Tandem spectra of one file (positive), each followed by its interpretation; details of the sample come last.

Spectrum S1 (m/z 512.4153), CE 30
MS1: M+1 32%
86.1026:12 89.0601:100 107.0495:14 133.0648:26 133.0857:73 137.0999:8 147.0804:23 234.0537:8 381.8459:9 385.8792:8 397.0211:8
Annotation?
Ion formula probably C26H58NO8+. The call may need more than this one scan. (p = 0.74). Retention time: 16.1 min.
Peaks:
  m/z 89.0601 C4H9O2+
  m/z 107.0495 C7H7O+
  m/z 133.0648 C9H9O+
  m/z 133.0857 C6H13O3+
  m/z 147.0804 C10H11O+
Possible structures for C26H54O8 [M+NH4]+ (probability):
  45% Dodecylheptaglycol, CCCCCCCCCCCCOCCOCCOCCOCCOCCOCCOCCO
  55% other

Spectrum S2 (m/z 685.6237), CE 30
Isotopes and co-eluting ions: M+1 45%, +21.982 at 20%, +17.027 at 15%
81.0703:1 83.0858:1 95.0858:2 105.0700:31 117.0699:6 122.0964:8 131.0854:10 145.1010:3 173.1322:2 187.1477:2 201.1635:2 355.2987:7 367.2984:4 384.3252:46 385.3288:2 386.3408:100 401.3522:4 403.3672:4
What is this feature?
Ion formula probably C44H81N2O3+. Retention time: 16.0 min.

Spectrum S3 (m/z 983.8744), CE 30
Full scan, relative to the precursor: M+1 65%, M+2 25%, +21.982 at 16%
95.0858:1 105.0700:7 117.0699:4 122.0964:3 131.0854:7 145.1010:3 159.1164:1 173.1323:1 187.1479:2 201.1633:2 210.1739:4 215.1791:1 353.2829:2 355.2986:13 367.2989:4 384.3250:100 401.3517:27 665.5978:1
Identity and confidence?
Fragments with one fitting formula: 131.0854 C10H11+, 105.0700 C8H9+. Retention time: 16.0 min.

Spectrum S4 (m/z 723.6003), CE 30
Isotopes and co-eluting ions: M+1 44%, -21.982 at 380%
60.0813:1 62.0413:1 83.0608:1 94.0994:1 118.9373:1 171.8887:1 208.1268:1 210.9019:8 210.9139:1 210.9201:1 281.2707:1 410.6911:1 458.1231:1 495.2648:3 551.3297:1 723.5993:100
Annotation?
Fragments with one fitting formula: 83.0608 C4H7N2+, 60.0813 C3H10N+. Retention time: 16.1 min.

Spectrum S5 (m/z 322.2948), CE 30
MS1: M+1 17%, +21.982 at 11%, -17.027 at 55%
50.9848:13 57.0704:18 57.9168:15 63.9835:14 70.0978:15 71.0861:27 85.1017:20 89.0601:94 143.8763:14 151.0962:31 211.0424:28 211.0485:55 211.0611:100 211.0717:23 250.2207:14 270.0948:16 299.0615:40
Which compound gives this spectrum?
Ion C17H40NO4+, likely [M+NH4]+ of C17H36O4; structure open. Some main peaks are unassigned, so the spectrum may be mixed. Retention time: 16.1 min.

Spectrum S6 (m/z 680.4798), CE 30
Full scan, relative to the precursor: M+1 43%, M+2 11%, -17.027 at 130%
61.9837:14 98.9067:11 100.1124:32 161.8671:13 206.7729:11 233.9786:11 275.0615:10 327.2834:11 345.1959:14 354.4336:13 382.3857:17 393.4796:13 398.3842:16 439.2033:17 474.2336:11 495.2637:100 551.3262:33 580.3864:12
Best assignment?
Ion formula probably C42H67NO4P+. The call may need more than this one scan. Retention time: 16.1 min.

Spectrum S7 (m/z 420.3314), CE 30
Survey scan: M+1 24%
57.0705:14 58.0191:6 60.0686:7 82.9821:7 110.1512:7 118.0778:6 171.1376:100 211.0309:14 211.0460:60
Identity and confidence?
[M+NH4]+ of C22H42O6; probably Triethylene glycol bis(2-ethylhexanoate), CCCCC(CC)C(=O)OCCOCCOCCOC(=O)C(CC)CCCC or a near isomer. (p = 0.73). Retention time: 16.1 min.
Peaks:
  m/z 57.0705 C4H9+
  m/z 171.1376 C10H19O2+
Possible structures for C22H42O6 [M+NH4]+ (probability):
  25% Triethylene glycol bis(2-ethylhexanoate), CCCCC(CC)C(=O)OCCOCCOCCOC(=O)C(CC)CCCC
  3% 2-[2-(2-octanoyloxyethoxy)ethoxy]ethyl octanoate, CCCCCCCC(=O)OCCOCCOCCOC(=O)CCCCCCC
  3% CCCC(CCC)C(=O)OCCOCCOCCOC(=O)C(CCC)CCC (in silico)
  69% other

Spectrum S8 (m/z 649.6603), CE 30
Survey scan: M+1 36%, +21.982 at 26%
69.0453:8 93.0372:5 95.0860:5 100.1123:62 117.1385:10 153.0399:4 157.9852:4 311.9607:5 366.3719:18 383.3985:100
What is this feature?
Ion formula C42H85N2O2+; adduct and structure open. Retention time: 16.1 min.

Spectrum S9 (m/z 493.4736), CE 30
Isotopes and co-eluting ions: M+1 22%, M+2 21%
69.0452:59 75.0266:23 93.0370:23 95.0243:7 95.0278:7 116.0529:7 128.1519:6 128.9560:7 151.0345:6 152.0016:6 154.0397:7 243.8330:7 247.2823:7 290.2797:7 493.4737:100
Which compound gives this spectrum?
Fragments with one fitting formula: 95.0243 C4H3N2O+, 69.0452 C3H5N2+. Retention time: 16.0 min.

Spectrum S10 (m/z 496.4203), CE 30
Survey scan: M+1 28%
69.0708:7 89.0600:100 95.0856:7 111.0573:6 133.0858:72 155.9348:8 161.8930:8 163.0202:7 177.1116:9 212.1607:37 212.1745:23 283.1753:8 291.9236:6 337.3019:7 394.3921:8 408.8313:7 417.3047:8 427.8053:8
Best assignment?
Ion C26H58NO7+, likely [M+NH4]+ of C26H54O7; structure open. This scan alone may not settle the call. (p = 0.85). Retention time: 16.1 min.
Peaks:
  m/z 69.0708 C5H9+
  m/z 95.0856 C7H11+
  m/z 283.1753 C12H27O7+
Possible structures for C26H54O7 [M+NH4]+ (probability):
  28% 3,6,9,12,15,18-Hexaoxadotriacontan-1-ol, CCCCCCCCCCCCCCOCCOCCOCCOCCOCCOCCO
  5% CCCCCCCCCCCCC(C)OCCOCCOCCOCCOCCOCCO (in silico)
  67% other

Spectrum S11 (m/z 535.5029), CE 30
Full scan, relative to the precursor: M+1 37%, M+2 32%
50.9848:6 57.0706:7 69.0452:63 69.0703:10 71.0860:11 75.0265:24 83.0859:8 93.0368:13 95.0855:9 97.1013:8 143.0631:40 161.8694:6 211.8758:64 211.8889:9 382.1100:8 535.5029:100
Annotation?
Fragments with one fitting formula: 97.1013 C7H13+, 95.0855 C7H11+, 83.0859 C6H11+, 71.0860 C5H11+, 69.0703 C5H9+, 69.0452 C3H5N2+. Retention time: 16.0 min.

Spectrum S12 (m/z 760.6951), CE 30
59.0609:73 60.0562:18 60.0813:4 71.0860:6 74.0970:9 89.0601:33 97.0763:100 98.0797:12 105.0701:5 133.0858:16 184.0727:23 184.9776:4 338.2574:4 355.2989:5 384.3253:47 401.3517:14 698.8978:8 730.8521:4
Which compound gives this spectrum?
Fragments with one fitting formula: 133.0858 C6H13O3+, 105.0701 C8H9+, 97.0763 C5H9N2+, 89.0601 C4H9O2+, 74.0970 C4H12N+, 71.0860 C5H11+, 59.0609 C2H7N2+. Commonly read as 133.0858 (polyethylene glycol unit), 89.0601 (polyethylene glycol unit), though other structures fit. The spectrum may be mixed. Retention time: 16.0 min.

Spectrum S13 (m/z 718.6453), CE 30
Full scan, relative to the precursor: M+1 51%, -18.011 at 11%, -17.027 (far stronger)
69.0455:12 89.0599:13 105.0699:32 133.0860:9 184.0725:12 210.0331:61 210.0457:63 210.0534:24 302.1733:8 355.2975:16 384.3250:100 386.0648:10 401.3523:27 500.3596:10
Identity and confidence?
Fragments with one fitting formula: 133.0860 C6H13O3+, 105.0699 C8H9+, 89.0599 C4H9O2+. Retention time: 16.1 min.

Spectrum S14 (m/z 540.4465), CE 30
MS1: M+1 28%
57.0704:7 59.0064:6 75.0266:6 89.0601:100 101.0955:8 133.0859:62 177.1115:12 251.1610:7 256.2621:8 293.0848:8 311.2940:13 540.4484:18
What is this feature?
Ion C28H62NO8+, likely [M+NH4]+ of C28H58O8; structure open. (p = 0.88). Retention time: 16.1 min.
Peaks:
  m/z 57.0704 C4H9+
  m/z 101.0955 C6H13O+
  m/z 540.4484 C28H62NO8+ precursor
Possible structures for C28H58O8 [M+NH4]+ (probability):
  21% CCCCCCCCCCCCCCOCCOCCOCCOCCOCCOCCOCCO
  8% CCCCCCCCCCCCC(C)OCCOCCOCCOCCOCCOCCOCCO (in silico)
  71% other

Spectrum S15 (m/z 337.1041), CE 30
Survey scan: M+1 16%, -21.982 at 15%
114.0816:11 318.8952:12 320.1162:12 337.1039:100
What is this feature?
Ion formula probably C18H18NaO5+. This ion alone may not settle the call. Retention time: 16.0 min.

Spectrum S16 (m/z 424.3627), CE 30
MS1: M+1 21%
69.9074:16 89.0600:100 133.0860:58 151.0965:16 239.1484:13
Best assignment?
Tentatively Laureth-5, CCCCCCCCCCCCOCCOCCOCCOCCOCCO or a related isomer (C22H46O6, [M+NH4]+). Class: Organooxygen compounds. (p = 0.65). Retention time: 16.1 min.
Peaks:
  m/z 151.0965 C6H15O4+
  m/z 239.1484 C10H23O6+ loss of C12H27N
Possible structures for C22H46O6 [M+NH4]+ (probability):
  65% Laureth-5, CCCCCCCCCCCCOCCOCCOCCOCCOCCO
  35% other

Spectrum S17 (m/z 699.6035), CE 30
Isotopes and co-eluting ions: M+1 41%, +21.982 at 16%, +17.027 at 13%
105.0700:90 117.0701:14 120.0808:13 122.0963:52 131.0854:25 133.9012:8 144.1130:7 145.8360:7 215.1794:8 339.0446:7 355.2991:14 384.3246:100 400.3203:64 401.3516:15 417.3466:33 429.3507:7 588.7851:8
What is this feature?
Ion formula probably C44H79N2O4+. (p = 0.64). Retention time: 16.0 min.
Peaks:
  m/z 105.0700 C8H9+
  m/z 117.0701 C9H9+
  m/z 120.0808 C8H10N+
  m/z 122.0963 C8H12N+
  m/z 131.0854 C10H11+
  m/z 215.1794 C16H23+
  m/z 355.2991 C25H39O+
  m/z 400.3203 C26H42NO2+
Possible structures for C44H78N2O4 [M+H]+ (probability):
  15% CCCCCCC(O)CC=CCCCCCCCC(=O)NCc1cccc(CNC(=O)CCCCCCCCCCC(O)CCCCCC)c1 (in silico)
  85% other

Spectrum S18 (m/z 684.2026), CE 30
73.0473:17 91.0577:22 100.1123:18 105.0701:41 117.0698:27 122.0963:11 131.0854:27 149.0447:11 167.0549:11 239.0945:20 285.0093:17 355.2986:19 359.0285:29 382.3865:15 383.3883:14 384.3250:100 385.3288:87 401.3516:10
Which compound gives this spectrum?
Fragments with one fitting formula: 149.0447 C5H9O5+, 131.0854 C10H11+, 122.0963 C8H12N+, 117.0698 C9H9+, 105.0701 C8H9+, 100.1123 C6H14N+. The spectrum may be mixed. Retention time: 16.0 min.

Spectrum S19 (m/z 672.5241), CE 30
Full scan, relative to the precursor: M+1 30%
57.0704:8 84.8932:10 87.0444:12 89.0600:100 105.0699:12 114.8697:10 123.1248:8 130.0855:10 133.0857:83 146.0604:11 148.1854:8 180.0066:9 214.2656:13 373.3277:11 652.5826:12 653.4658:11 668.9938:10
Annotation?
Tentatively CCCCCCCCCCCCCCOCCOCCOCCOCCOCCOCCOCCOCCOCCOCCO or a related isomer (C34H70O11, [M+NH4]+). Class: Organooxygen compounds. This scan alone may not settle the call. (p = 0.62). Retention time: 16.0 min.
Peaks:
  m/z 57.0704 C4H9+
  m/z 87.0444 C4H7O2+
  m/z 89.0600 C4H9O2+
  m/z 105.0699 C8H9+
  m/z 133.0857 C6H13O3+
Possible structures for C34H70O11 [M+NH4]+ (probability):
  62% CCCCCCCCCCCCCCOCCOCCOCCOCCOCCOCCOCCOCCOCCOCCO
  38% other

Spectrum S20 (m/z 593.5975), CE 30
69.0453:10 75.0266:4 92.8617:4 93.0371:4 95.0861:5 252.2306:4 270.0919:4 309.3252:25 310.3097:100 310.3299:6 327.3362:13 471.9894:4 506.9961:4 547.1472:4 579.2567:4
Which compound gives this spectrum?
Ion formula probably C38H77N2O2+. The call may need more than this one scan. The spectrum may be mixed. Retention time: 16.1 min.

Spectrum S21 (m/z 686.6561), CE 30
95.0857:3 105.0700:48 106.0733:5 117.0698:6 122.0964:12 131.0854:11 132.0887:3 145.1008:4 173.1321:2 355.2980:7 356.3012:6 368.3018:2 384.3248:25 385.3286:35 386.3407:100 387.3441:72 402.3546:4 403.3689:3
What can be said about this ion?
Ion formula probably C44H84N3O2+. This ion alone may not settle the call. The spectrum may be mixed. Retention time: 16.0 min.

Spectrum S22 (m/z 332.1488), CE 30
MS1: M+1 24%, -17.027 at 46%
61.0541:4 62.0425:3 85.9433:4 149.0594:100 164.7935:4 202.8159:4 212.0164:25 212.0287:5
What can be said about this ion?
Ion formula probably C18H22NO5+. (p = 0.82). Retention time: 16.1 min.
Peaks:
  m/z 149.0594 C9H9O2+ loss of C9H13NO3

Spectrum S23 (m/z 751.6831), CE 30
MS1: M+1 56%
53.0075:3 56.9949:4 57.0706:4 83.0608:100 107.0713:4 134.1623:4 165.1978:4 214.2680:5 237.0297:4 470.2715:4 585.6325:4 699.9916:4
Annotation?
Fragments with one fitting formula: 83.0608 C4H7N2+. Formula candidates: C46H92N2O3P+ (score 0.19, explains 44%). Retention time: 16.0 min.

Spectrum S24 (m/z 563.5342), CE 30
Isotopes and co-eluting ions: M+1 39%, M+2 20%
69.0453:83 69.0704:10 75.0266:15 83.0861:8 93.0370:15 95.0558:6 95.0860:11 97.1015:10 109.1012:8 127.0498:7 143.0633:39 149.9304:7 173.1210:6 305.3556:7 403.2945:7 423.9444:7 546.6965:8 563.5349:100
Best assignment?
Fragments with one fitting formula: 109.1012 C8H13+, 97.1015 C7H13+, 95.0860 C7H11+, 69.0704 C5H9+, 69.0453 C3H5N2+. Retention time: 16.0 min.

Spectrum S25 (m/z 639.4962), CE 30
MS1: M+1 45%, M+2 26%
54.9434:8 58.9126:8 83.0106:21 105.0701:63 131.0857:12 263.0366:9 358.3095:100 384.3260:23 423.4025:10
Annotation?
Fragments with one fitting formula: 131.0857 C10H11+, 105.0701 C8H9+. Retention time: 16.0 min.

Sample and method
Mass spectrometer: Thermo Q Exactive HF-X Orbitrap
Method: reversed phase C30, polarity switching
Run type: pooled QC
Sample: sample source: Plasma VLDL Fraction; material: Blood (plasma); sec fraction: QC Pool; chromatography: Reversed phase; Thermo Accucore C30 (150 x 2.1 mm, 2.6 µm)
Study: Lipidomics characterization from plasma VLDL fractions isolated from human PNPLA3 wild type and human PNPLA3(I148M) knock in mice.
